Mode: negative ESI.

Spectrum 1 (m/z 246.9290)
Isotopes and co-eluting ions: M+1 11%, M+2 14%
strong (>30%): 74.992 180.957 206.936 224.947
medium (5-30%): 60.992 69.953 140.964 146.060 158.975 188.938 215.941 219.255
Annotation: Likely inorganic or metal-containing ion. Confidence 0.80. Retention 17.9 min. Energy setting: 35.

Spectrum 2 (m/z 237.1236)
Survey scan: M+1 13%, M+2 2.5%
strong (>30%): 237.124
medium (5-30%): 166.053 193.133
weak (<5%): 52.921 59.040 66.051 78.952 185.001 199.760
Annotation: Tentative composition C12H17N2O3-. This scan alone may not settle the call. Retention 17.9 min. Energy setting: 35.

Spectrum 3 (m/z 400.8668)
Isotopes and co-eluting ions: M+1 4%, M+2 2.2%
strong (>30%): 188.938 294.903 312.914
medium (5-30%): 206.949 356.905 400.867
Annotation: Likely inorganic or metal-containing ion. Confidence 0.80. Retention 17.9 min. Energy setting: 35.

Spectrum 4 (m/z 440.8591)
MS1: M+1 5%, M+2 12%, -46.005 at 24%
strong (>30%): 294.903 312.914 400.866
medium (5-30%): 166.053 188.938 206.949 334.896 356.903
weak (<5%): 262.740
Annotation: Likely inorganic or metal-containing ion. Confidence 0.80. Retention 18.0 min. Energy setting: 35.

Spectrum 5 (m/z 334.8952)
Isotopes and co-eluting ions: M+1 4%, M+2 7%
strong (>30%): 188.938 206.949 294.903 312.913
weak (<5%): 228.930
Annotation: Likely inorganic or metal-containing ion. Confidence 0.80. Retention 18.0 min. Energy setting: 35.

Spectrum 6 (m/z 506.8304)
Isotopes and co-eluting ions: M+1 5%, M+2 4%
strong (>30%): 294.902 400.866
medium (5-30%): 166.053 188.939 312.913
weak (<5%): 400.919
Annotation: Likely inorganic or metal-containing ion. Confidence 0.80. Retention 18.1 min. Energy setting: 35.

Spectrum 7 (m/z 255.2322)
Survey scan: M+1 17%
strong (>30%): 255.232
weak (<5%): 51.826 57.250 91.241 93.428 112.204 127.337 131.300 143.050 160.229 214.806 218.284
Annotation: Composition C16H31O2-; not identified further. This scan alone may not settle the call. Retention 18.1 min. Energy setting: 35.

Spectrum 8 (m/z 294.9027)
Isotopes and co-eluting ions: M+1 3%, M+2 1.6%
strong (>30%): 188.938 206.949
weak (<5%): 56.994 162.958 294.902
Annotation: Likely inorganic or metal-containing ion. Confidence 0.80. Retention 18.1 min. Energy setting: 35.

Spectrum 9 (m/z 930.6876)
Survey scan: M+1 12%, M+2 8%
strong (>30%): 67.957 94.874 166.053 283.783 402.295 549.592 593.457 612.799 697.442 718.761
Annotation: Tentative composition C51H96NO13-. This scan alone may not settle the call. Some main peaks are unassigned, so the spectrum may be mixed. Retention 18.2 min. Energy setting: 35.

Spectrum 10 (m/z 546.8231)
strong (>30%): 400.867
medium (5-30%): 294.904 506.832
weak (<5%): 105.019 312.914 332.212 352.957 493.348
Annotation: Likely inorganic or metal-containing ion. Confidence 0.80. Retention 18.2 min. Energy setting: 35.

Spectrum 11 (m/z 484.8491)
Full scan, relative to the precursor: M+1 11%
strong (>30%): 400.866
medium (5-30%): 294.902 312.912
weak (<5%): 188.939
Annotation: Likely inorganic or metal-containing ion. Confidence 0.80. Retention 18.3 min. Energy setting: 35.

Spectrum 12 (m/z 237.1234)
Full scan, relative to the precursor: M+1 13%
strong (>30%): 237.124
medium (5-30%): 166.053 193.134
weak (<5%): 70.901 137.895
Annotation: Tentative composition C12H17N2O3-. This scan alone may not settle the call. Retention 18.3 min. Energy setting: 35.

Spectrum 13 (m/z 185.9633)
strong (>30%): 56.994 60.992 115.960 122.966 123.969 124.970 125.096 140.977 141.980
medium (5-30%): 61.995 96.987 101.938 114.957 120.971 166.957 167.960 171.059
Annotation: Likely inorganic or metal-containing ion. Confidence 0.80. Retention 18.3 min. Energy setting: 35.

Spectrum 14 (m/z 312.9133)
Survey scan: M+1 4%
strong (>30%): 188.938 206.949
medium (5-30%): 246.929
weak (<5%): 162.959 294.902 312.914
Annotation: Likely inorganic or metal-containing ion. Confidence 0.80. Retention 18.3 min. Energy setting: 35.

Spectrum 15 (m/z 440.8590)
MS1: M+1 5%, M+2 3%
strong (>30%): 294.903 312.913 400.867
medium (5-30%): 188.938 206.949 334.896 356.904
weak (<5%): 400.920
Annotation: Likely inorganic or metal-containing ion. Confidence 0.80. Retention 18.4 min. Energy setting: 35.

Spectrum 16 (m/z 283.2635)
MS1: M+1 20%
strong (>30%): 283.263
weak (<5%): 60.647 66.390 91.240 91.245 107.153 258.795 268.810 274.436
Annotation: Composition C18H35O2-; not identified further. This scan alone may not settle the call. Retention 18.4 min. Energy setting: 35.

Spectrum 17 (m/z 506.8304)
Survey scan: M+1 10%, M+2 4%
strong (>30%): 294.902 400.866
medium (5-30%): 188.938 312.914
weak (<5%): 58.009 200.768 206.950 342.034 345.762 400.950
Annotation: Likely inorganic or metal-containing ion. Confidence 0.80. Retention 18.4 min. Energy setting: 35.

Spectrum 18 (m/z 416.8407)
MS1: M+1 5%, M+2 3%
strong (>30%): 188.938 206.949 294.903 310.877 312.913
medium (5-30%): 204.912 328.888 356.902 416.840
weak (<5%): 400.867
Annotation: Likely inorganic or metal-containing ion. Confidence 0.80. Retention 18.4 min. Energy setting: 35.

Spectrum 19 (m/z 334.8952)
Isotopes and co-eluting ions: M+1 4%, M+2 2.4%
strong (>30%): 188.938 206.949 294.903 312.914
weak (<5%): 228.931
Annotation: Likely inorganic or metal-containing ion. Confidence 0.80. Retention 18.5 min. Energy setting: 35.

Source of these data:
Organism or sample type: Mus musculus
Instrument: Thermo Q Exactive Orbitrap
Run details: genotype: wild type dam; material: fetal brain; health: normal pregnancy (euglycemic); treatment: 13C-glucose infusion of dam for 3 hours; time: embryonic day 15; chromatography: HILIC; SeQuant ZIC-HILIC (150 x 2.1mm,5um)
Project: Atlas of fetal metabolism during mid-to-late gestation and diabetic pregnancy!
